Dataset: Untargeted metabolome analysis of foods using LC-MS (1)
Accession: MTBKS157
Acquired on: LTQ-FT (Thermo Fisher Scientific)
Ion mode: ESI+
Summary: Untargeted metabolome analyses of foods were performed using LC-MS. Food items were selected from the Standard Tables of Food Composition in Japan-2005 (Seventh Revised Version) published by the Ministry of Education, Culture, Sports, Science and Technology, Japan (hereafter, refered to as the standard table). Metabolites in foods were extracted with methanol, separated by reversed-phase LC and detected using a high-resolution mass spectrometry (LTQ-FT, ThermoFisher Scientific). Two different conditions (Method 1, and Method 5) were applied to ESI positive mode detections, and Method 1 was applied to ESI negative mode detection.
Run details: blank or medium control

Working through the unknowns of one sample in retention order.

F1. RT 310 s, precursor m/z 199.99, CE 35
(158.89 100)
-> Likely inorganic or metal-containing ion.

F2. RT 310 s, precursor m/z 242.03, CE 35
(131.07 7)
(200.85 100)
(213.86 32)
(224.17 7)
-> Likely inorganic or metal-containing ion.

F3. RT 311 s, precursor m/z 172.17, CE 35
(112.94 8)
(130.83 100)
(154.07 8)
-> Best ion formula, uncertain: C10H22NO+.

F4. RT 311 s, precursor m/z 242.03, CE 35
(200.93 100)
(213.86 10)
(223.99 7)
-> Likely inorganic or metal-containing ion.

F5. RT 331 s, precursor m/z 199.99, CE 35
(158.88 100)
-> Likely inorganic or metal-containing ion. The spectrum may be mixed.

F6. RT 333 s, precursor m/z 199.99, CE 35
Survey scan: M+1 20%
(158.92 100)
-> Likely inorganic or metal-containing ion.

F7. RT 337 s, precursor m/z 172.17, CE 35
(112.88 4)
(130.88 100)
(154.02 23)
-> Best ion formula, uncertain: C10H22NO+.

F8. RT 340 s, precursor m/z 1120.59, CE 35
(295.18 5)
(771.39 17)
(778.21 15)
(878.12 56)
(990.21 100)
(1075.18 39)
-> Assigned ions: 771.39 C31H63O21+, 295.18 C13H27O7+. Best ion formula, uncertain: C54H90NO23+.

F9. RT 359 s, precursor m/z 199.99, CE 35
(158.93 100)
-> Likely inorganic or metal-containing ion.

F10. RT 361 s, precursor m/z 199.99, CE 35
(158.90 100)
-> Likely inorganic or metal-containing ion. The spectrum may be mixed.

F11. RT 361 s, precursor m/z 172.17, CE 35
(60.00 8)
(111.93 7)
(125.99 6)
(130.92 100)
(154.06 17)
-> Best ion formula, uncertain: C10H22NO+.

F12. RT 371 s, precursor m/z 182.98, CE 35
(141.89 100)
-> Likely inorganic or metal-containing ion. The spectrum may be mixed.

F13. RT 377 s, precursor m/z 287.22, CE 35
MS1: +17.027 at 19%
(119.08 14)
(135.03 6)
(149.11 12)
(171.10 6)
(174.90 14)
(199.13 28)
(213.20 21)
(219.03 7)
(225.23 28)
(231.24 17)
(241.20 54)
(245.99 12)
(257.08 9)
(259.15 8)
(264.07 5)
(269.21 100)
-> Peaks explained: 269.21 C16H29O3+, 171.10 C9H15O3+. Best ion formula, uncertain: C16H31O4+.

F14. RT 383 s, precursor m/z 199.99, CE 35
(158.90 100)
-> Likely inorganic or metal-containing ion. The spectrum may be mixed.

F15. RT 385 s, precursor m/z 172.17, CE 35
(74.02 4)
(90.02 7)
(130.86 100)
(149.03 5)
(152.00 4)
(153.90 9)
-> Best ion formula, uncertain: C10H22NO+.
